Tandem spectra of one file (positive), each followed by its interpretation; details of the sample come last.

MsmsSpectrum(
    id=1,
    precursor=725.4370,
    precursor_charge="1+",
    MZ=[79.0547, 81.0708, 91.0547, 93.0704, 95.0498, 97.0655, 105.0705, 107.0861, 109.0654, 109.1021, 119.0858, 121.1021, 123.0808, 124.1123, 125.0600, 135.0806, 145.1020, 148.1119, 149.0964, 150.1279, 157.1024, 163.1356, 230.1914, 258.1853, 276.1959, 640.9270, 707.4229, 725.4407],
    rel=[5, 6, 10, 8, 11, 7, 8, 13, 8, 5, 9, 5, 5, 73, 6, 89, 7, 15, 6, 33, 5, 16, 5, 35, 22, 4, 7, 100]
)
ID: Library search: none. Formula candidates: C41H61N2O9+ 0.48. Small ions: 150.1279 C10H16N+, 149.0964 C10H13O+, 148.1119 C10H14N+, 135.0806 C9H11O+, 125.0600 C7H9O2+, 124.1123 C8H14N+, 123.0808 C8H11O+, 119.0858 C9H11+, 109.0654 C7H9O+, 107.0861 C8H11+, 105.0705 C8H9+, 97.0655 C6H9O+, 95.0498 C6H7O+, 93.0704 C7H9+, 91.0547 C7H7+, 79.0547 C6H7+. Retention 507 s.

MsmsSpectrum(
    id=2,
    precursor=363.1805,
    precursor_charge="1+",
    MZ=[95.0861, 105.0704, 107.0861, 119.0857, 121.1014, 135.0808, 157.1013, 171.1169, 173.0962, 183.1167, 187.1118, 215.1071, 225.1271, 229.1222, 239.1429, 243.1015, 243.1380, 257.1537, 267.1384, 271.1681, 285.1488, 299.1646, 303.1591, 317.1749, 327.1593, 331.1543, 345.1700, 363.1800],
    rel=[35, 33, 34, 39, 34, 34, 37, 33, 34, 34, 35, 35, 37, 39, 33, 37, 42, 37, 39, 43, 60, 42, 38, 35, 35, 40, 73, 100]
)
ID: C20H27O6+; most likely C20H26O6 as [M+H]+. No structure assigned. Confidence 0.87. Retention 478 s.
Peaks:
- 363.1800 precursor
- 345.1700 C20H25O5+ loss of H2O
- 331.1543 C19H23O5+ loss of CH4O
- 327.1593 C20H23O4+ loss of 2 H2O
- 317.1749 C19H25O4+ loss of CH2O2
- 303.1591 C18H23O4+ loss of C2H4O2
- 299.1646 C19H23O3+ loss of CH2O2 + H2O
- 285.1488 C18H21O3+ loss of C2H6O3
- 267.1384 C18H19O2+ loss of C2H8O4
- 257.1537 C17H21O2+ loss of C3H6O4
- 243.1380 C16H19O2+ loss of C4H8O4
- 243.1015 C15H15O3+ loss of C5H12O3
- 239.1429 C17H19O+ loss of C3H8O5
- 229.1222 C15H17O2+ loss of C5H10O4
- 225.1271 C16H17O+ loss of C4H10O5
- 215.1071 C14H15O2+ loss of C6H12O4
- 187.1118 C13H15O+ loss of C7H12O5
- 183.1167 C14H15+ loss of C6H12O6
- 173.0962 C12H13O+ loss of C8H14O5
- 171.1169 C13H15+ loss of C7H12O6
- 157.1013 C12H13+
- 135.0808 C9H11O+
- 121.1014 C9H13+
- 119.0857 C9H11+
- 107.0861 C8H11+
- 105.0704 C8H9+
- 95.0861 C7H11+

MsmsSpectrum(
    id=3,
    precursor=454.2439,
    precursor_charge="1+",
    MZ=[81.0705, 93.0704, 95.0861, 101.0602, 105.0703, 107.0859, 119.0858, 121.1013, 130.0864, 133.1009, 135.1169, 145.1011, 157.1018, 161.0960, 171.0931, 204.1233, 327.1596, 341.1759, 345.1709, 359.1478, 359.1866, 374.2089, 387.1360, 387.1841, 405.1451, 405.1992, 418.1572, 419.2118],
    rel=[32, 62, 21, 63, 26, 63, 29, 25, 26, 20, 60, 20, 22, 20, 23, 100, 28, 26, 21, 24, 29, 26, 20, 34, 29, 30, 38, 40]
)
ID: Tentative composition C23H36NO8+. Confidence 0.53. Retention 500 s.
Peaks:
- 374.2089 C22H30O5+•
- 359.1866 C21H27O5+ loss of C2H9NO3
- 345.1709 C20H25O5+ loss of C3H11NO3
- 341.1759 C21H25O4+ loss of C2H11NO4
- 327.1596 C20H23O4+ loss of C3H13NO4
- 204.1233 C9H18NO4+
- 161.0960 C11H13O+
- 157.1018 C12H13+
- 135.1169 C10H15+
- 121.1013 C9H13+
- 119.0858 C9H11+
- 107.0859 C8H11+
- 105.0703 C8H9+
- 101.0602 C5H9O2+
- 95.0861 C7H11+
- 93.0704 C7H9+
- 81.0705 C6H9+

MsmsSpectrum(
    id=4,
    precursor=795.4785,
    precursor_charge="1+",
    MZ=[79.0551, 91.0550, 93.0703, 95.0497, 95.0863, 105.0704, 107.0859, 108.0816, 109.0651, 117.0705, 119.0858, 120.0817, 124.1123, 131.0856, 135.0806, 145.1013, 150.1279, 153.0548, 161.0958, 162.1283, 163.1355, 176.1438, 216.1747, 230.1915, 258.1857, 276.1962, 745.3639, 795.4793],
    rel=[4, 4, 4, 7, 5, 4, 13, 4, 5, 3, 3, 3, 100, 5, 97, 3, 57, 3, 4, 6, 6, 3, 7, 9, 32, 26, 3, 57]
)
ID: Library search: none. No confident formula. Small ions: 162.1283 C11H16N+, 150.1279 C10H16N+, 135.0806 C9H11O+, 131.0856 C10H11+, 124.1123 C8H14N+, 107.0859 C8H11+, 95.0497 C6H7O+. Retention 482 s.

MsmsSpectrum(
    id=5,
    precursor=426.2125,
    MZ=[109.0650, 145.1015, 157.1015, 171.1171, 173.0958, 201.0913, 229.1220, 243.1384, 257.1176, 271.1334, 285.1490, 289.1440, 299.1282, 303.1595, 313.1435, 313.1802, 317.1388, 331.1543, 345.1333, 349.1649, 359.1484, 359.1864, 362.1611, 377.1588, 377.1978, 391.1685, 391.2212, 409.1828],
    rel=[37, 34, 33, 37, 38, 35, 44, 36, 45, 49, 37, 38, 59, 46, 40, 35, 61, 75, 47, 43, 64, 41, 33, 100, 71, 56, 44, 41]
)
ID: Ion formula C21H32NO8+; adduct and structure open. Confidence 1.00. Retention 507 s.
Peaks:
- 362.1611 C19H24NO6+ loss of C2H8O2
- 349.1649 C19H25O6+ loss of C2H7NO2
- 345.1333 C19H21O6+ loss of C2H11NO2
- 331.1543 C19H23O5+ loss of C2H9NO3
- 317.1388 C18H21O5+ loss of C3H11NO3
- 313.1802 C20H25O3+ loss of CH7NO5
- 313.1435 C19H21O4+ loss of C2H11NO4
- 303.1595 C18H23O4+ loss of C3H9NO4
- 299.1282 C18H19O4+ loss of C3H13NO4
- 289.1440 C17H21O4+ loss of C4H11NO4
- 285.1490 C18H21O3+ loss of C3H11NO5
- 243.1384 C16H19O2+ loss of C5H13NO6
- 229.1220 C15H17O2+ loss of C6H15NO6
- 201.0913 C13H13O2+
- 173.0958 C12H13O+
- 171.1171 C13H15+
- 157.1015 C12H13+
- 109.0650 C7H9O+

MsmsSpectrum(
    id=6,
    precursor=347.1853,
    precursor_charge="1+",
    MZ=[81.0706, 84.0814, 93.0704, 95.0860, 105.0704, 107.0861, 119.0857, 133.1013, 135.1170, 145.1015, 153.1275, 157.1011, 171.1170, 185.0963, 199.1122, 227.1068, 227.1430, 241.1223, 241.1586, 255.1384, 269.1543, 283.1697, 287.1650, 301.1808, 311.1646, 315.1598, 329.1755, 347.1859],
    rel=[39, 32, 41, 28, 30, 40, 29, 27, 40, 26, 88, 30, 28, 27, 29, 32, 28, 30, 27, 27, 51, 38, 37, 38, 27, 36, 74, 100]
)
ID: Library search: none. No confident formula. Losses from the precursor: H2O to 329.1755, CH2O2 to 301.1808, C2H4O2 to 287.1650, CH2O2 + H2O to 283.1697. Small ions: 171.1170 C13H15+, 157.1011 C12H13+, 153.1275 C10H17O+, 135.1170 C10H15+, 119.0857 C9H11+, 107.0861 C8H11+, 105.0704 C8H9+, 95.0860 C7H11+, 93.0704 C7H9+, 84.0814 C5H10N+. Retention 499 s.

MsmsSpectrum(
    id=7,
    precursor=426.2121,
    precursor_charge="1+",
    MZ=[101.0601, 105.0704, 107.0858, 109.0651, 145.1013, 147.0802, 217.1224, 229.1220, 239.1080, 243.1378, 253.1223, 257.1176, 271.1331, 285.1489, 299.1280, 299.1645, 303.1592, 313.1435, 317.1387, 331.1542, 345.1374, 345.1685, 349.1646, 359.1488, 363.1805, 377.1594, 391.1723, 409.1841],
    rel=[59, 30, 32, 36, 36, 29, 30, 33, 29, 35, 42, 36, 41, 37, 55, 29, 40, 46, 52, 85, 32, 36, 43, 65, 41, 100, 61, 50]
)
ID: C21H32NO8+; most likely C21H28O8 as [M+NH4]+. No structure assigned. Confidence 0.89. Retention 488 s.
Peaks:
- 377.1594 C20H25O7+ loss of CH7NO
- 363.1805 C20H27O6+ loss of CH5NO2
- 359.1488 C20H23O6+ loss of CH9NO2
- 349.1646 C19H25O6+ loss of C2H7NO2
- 331.1542 C19H23O5+ loss of C2H9NO3
- 317.1387 C18H21O5+ loss of C3H11NO3
- 313.1435 C19H21O4+ loss of C2H11NO4
- 303.1592 C18H23O4+ loss of C3H9NO4
- 299.1645 C19H23O3+ loss of C2H9NO5
- 299.1280 C18H19O4+ loss of C3H13NO4
- 285.1489 C18H21O3+ loss of C3H11NO5
- 243.1378 C16H19O2+ loss of C5H13NO6
- 229.1220 C15H17O2+ loss of C6H15NO6
- 217.1224 C14H17O2+
- 147.0802 C10H11O+
- 109.0651 C7H9O+
- 107.0858 C8H11+
- 105.0704 C8H9+
- 101.0601 C5H9O2+

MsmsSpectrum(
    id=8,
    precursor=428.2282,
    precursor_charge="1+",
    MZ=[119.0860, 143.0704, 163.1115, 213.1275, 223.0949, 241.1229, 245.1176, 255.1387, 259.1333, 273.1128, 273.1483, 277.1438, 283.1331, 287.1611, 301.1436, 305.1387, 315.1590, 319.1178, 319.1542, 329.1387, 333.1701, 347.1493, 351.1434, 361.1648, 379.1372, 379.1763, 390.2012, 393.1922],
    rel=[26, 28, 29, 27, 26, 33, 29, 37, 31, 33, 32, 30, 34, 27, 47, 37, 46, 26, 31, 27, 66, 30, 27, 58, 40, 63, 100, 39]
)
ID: C21H34NO8+; most likely C21H30O8 as [M+NH4]+. No structure assigned. Confidence 0.97. Retention 494 s.
Peaks:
- 393.1922 C21H29O7+ loss of H2O + NH3
- 379.1763 C20H27O7+ loss of CH7NO
- 361.1648 C20H25O6+ loss of CH9NO2
- 347.1493 C19H23O6+ loss of C2H11NO2
- 333.1701 C19H25O5+ loss of C2H9NO3
- 329.1387 C19H21O5+ loss of C2H13NO3
- 319.1542 C18H23O5+ loss of C3H11NO3
- 315.1590 C19H23O4+ loss of C2H11NO4
- 301.1436 C18H21O4+ loss of C3H13NO4
- 283.1331 C18H19O3+ loss of C3H15NO5
- 277.1438 C16H21O4+ loss of C5H13NO4
- 213.1275 C15H17O+
- 163.1115 C11H15O+
- 143.0704 C7H11O3+
- 119.0860 C9H11+

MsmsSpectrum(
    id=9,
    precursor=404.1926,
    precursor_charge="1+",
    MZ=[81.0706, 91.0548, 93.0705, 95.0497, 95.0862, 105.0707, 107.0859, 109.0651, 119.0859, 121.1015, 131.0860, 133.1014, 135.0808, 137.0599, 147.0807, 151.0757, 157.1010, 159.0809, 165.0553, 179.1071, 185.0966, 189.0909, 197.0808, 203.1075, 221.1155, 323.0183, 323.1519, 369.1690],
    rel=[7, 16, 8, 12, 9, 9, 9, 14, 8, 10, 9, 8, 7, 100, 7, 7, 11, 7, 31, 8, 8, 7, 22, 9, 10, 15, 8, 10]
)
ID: C18H30NO9+; most likely C18H26O9 as [M+NH4]+. No structure assigned. This scan alone may not settle the call. Confidence 0.72. Retention 527 s.
Peaks:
- 203.1075 C13H15O2+
- 197.0808 C10H13O4+
- 189.0909 C12H13O2+
- 185.0966 C13H13O+
- 179.1071 C11H15O2+
- 165.0553 C9H9O3+
- 159.0809 C11H11O+
- 157.1010 C12H13+
- 151.0757 C9H11O2+
- 147.0807 C10H11O+
- 137.0599 C8H9O2+
- 135.0808 C9H11O+
- 131.0860 C10H11+
- 121.1015 C9H13+
- 119.0859 C9H11+
- 109.0651 C7H9O+
- 107.0859 C8H11+
- 105.0707 C8H9+
- 95.0862 C7H11+
- 95.0497 C6H7O+
- 93.0705 C7H9+
- 91.0548 C7H7+
- 81.0706 C6H9+

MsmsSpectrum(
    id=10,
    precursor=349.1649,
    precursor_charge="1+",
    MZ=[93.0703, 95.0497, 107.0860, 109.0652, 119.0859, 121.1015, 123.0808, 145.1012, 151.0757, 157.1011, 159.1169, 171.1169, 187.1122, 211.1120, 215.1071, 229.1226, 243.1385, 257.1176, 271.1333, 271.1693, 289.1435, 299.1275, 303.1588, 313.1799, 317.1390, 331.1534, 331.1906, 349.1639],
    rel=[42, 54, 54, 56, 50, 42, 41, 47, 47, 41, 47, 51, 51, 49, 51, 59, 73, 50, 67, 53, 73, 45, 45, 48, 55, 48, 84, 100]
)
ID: Ion formula C19H25O6+; adduct and structure open. Confidence 1.00. Retention 497 s.
Peaks:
- 349.1639 precursor
- 317.1390 C18H21O5+ loss of CH4O
- 303.1588 C18H23O4+ loss of CH2O2
- 299.1275 C18H19O4+ loss of CH6O2
- 289.1435 C17H21O4+ loss of C2H4O2
- 271.1693 C18H23O2+ loss of CH2O4
- 271.1333 C17H19O3+ loss of C2H6O3
- 257.1176 C16H17O3+ loss of C3H8O3
- 243.1385 C16H19O2+ loss of C3H6O4
- 229.1226 C15H17O2+ loss of C4H8O4
- 215.1071 C14H15O2+ loss of C5H10O4
- 211.1120 C15H15O+ loss of C4H10O5
- 187.1122 C13H15O+ loss of C6H10O5
- 171.1169 C13H15+ loss of C6H10O6
- 159.1169 C12H15+ loss of C7H10O6
- 157.1011 C12H13+ loss of C7H12O6
- 151.0757 C9H11O2+ loss of C10H14O4
- 123.0808 C8H11O+
- 121.1015 C9H13+
- 119.0859 C9H11+
- 109.0652 C7H9O+
- 107.0860 C8H11+
- 95.0497 C6H7O+
- 93.0703 C7H9+

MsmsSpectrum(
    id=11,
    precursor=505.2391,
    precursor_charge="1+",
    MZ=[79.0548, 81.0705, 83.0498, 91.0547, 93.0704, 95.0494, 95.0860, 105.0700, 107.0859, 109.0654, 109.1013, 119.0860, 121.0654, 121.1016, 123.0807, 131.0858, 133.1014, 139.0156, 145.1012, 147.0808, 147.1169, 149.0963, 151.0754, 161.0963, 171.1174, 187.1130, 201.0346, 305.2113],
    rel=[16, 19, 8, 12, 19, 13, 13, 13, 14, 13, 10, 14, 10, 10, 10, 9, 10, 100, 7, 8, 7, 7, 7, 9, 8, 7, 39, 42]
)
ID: Tentative composition C25H38NaO9+. Another ion of the same compound would help confirm this. Confidence 0.62. Retention 520 s.
Peaks:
- 305.2113 C19H29O3+
- 187.1130 C13H15O+
- 171.1174 C13H15+
- 161.0963 C11H13O+
- 151.0754 C9H11O2+
- 149.0963 C10H13O+
- 147.1169 C11H15+
- 147.0808 C10H11O+
- 131.0858 C10H11+
- 123.0807 C8H11O+
- 121.1016 C9H13+
- 121.0654 C8H9O+
- 119.0860 C9H11+
- 109.1013 C8H13+
- 109.0654 C7H9O+
- 107.0859 C8H11+
- 105.0700 C8H9+
- 95.0860 C7H11+
- 95.0494 C6H7O+
- 93.0704 C7H9+
- 91.0547 C7H7+
- 83.0498 C5H7O+
- 81.0705 C6H9+
- 79.0548 C6H7+

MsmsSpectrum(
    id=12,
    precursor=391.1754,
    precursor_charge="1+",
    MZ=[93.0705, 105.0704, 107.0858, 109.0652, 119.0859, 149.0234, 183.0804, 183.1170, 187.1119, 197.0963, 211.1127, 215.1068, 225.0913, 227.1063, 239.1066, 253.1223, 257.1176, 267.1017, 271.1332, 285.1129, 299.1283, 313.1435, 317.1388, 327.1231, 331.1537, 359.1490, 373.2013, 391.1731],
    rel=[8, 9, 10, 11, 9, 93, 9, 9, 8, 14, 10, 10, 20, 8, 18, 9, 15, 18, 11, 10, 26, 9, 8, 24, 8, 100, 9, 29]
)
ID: C21H27O7+; most likely C21H26O7 as [M+H]+. No structure assigned. Confidence 0.84. Retention 518 s.
Peaks:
- 391.1731 precursor
- 359.1490 C20H23O6+ loss of CH4O
- 331.1537 C19H23O5+ loss of C2H4O2
- 327.1231 C19H19O5+ loss of C2H8O2
- 317.1388 C18H21O5+ loss of C3H6O2
- 313.1435 C19H21O4+ loss of C2H6O3
- 299.1283 C18H19O4+ loss of C3H8O3
- 285.1129 C17H17O4+ loss of C4H10O3
- 271.1332 C17H19O3+ loss of C4H8O4
- 257.1176 C16H17O3+ loss of C5H10O4
- 253.1223 C17H17O2+ loss of C4H10O5
- 239.1066 C16H15O2+ loss of C5H12O5
- 227.1063 C15H15O2+ loss of C6H12O5
- 225.0913 C15H13O2+ loss of C6H14O5
- 215.1068 C14H15O2+ loss of C7H12O5
- 211.1127 C15H15O+ loss of C6H12O6
- 197.0963 C14H13O+ loss of C7H14O6
- 187.1119 C13H15O+
- 183.1170 C14H15+
- 183.0804 C13H11O+
- 149.0234 C8H5O3+
- 119.0859 C9H11+
- 109.0652 C7H9O+
- 107.0858 C8H11+
- 105.0704 C8H9+
- 93.0705 C7H9+

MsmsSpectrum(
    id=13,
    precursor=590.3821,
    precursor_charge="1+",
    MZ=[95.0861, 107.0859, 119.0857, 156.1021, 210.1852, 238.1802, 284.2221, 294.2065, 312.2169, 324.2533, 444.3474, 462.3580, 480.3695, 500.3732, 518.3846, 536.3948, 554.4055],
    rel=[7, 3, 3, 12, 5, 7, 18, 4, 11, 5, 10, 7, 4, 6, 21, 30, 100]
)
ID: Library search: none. No confident formula. Losses from the precursor: HCl to 554.4055. Small ions: 156.1021 C8H14NO2+, 95.0861 C7H11+. Retention 520 s.

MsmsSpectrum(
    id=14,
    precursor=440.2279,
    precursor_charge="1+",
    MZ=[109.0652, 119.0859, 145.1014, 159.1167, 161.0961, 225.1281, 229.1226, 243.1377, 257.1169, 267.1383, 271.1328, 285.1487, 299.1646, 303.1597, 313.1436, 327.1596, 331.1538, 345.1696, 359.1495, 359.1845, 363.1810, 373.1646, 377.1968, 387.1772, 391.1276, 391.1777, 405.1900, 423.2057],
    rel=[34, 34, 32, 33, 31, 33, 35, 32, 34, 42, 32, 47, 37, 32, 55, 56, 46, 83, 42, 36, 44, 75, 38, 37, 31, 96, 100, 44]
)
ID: C22H34NO8+; most likely C22H30O8 as [M+NH4]+. No structure assigned. Confidence 0.94. Retention 492 s.
Peaks:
- 377.1968 C21H29O6+ loss of CH5NO2
- 373.1646 C21H25O6+ loss of CH9NO2
- 363.1810 C20H27O6+ loss of C2H7NO2
- 359.1495 C20H23O6+ loss of C2H11NO2
- 345.1696 C20H25O5+ loss of C2H9NO3
- 331.1538 C19H23O5+ loss of C3H11NO3
- 327.1596 C20H23O4+ loss of C2H11NO4
- 313.1436 C19H21O4+ loss of C3H13NO4
- 303.1597 C18H23O4+ loss of C4H11NO4
- 299.1646 C19H23O3+ loss of C3H11NO5
- 243.1377 C16H19O2+ loss of C6H15NO6
- 229.1226 C15H17O2+
- 225.1281 C16H17O+
- 161.0961 C11H13O+
- 159.1167 C12H15+
- 119.0859 C9H11+
- 109.0652 C7H9O+

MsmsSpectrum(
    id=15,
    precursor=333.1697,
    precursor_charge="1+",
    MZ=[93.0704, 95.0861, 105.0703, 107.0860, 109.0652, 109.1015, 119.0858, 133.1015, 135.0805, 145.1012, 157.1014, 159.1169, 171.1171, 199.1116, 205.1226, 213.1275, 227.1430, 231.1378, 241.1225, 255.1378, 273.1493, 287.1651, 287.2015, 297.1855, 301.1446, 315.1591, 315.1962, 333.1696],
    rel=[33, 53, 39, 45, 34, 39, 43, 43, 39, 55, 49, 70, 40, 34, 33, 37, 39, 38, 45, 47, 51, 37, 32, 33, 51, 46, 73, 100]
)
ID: Ion formula C19H25O5+; adduct and structure open. Confidence 1.00. Retention 527 s.
Peaks:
- 333.1696 precursor
- 315.1591 C19H23O4+ loss of H2O
- 301.1446 C18H21O4+ loss of CH4O
- 287.1651 C18H23O3+ loss of CH2O2
- 273.1493 C17H21O3+ loss of C2H4O2
- 255.1378 C17H19O2+ loss of C2H6O3
- 241.1225 C16H17O2+ loss of C3H8O3
- 231.1378 C15H19O2+ loss of C4H6O3
- 227.1430 C16H19O+ loss of C3H6O4
- 213.1275 C15H17O+ loss of C4H8O4
- 205.1226 C13H17O2+ loss of C6H8O3
- 199.1116 C14H15O+ loss of C5H10O4
- 171.1171 C13H15+ loss of C6H10O5
- 159.1169 C12H15+ loss of C7H10O5
- 157.1014 C12H13+ loss of C7H12O5
- 135.0805 C9H11O+ loss of C10H14O4
- 119.0858 C9H11+
- 109.1015 C8H13+
- 109.0652 C7H9O+
- 107.0860 C8H11+
- 105.0703 C8H9+
- 95.0861 C7H11+
- 93.0704 C7H9+

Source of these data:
Source given for the study: environmental samples
MS platform: Q Exactive
Study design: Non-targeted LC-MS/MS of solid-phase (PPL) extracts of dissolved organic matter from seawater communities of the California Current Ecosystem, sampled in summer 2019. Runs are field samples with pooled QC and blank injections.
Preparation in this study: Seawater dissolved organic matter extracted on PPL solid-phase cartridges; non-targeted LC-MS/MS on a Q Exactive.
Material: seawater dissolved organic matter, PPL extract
Extract: PPL solid-phase extraction
Setting: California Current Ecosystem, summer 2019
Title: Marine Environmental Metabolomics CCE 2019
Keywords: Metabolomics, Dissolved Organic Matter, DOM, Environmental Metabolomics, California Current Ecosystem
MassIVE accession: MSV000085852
